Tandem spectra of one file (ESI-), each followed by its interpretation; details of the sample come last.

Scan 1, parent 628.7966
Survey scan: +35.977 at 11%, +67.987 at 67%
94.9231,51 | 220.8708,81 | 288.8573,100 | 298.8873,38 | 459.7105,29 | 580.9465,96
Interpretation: Likely inorganic or metal-containing ion. It comes off at 20.2 min. CE 25.

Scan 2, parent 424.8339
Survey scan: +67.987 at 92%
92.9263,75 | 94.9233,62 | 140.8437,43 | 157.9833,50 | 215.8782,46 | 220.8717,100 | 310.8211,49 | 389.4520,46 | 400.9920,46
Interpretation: Likely inorganic or metal-containing ion. It comes off at 18.4 min. CE 25.

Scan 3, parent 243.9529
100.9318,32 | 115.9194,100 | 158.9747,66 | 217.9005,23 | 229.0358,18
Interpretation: Likely inorganic or metal-containing ion. It comes off at 24.0 min. CE 25.

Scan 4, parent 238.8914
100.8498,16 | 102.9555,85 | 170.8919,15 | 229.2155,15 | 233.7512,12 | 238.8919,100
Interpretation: Likely inorganic or metal-containing ion. The spectrum may be mixed. It comes off at 23.3 min. CE 25.

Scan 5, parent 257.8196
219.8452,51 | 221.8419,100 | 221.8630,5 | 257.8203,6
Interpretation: Likely inorganic or metal-containing ion. It comes off at 21.0 min. CE 25.

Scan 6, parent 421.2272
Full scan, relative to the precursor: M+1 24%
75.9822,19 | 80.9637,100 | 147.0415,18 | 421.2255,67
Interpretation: Ion formula probably C20H37O7S-. It comes off at 19.0 min. CE 25.

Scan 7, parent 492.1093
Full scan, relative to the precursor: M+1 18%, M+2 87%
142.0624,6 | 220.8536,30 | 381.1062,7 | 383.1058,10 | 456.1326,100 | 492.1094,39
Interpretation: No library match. Formula: undetermined. Mass differences fit HCl to 456.1326. It comes off at 19.3 min. CE 25.

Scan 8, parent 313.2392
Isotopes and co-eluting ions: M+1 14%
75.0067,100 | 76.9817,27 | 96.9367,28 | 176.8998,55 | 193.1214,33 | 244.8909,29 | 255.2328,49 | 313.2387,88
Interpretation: Ion formula probably C18H33O4-. Much of the strong signal is not assigned to this ion. It comes off at 20.8 min. CE 25.

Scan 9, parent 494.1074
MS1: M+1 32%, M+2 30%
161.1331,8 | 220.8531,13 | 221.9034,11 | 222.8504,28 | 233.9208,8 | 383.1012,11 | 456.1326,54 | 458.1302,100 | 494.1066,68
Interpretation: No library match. Formula: undetermined. Mass differences fit HCl to 458.1302. It comes off at 19.9 min. CE 25.

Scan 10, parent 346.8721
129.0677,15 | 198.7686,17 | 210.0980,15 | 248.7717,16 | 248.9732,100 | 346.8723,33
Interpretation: Likely inorganic or metal-containing ion. It comes off at 23.3 min. CE 25.

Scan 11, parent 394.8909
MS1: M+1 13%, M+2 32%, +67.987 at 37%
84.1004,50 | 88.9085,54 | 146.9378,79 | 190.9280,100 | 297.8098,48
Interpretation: Likely inorganic or metal-containing ion. It comes off at 20.7 min. CE 25.

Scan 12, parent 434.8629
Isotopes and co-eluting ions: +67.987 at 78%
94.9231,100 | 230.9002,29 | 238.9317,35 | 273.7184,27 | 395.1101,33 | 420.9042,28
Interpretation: Likely inorganic or metal-containing ion. It comes off at 19.2 min. CE 25.

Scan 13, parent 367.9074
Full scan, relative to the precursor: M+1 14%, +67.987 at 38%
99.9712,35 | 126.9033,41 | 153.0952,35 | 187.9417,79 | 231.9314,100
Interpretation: Likely inorganic or metal-containing ion. It comes off at 21.0 min. CE 25.

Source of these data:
Sample origin: Homo sapiens
Instrument: Thermo Q Exactive Orbitrap
Preparation in this study: Cell pellets extracted with methanol-chloroform, organic phase dried and reconstituted in 50% isopropanol/acetonitrile; reversed-phase C18 UPLC (CSH), Q Exactive Orbitrap, DDA, positive and negative modes.
Genotype: STBD1 knockdown (shSTBD1)
Method: negative ion mode
Strain: RCC4
Material: renal cancer cells
Extract: methanol-chloroform lipid extraction
Medium: DMEM with 10% fetal bovine serum
Study: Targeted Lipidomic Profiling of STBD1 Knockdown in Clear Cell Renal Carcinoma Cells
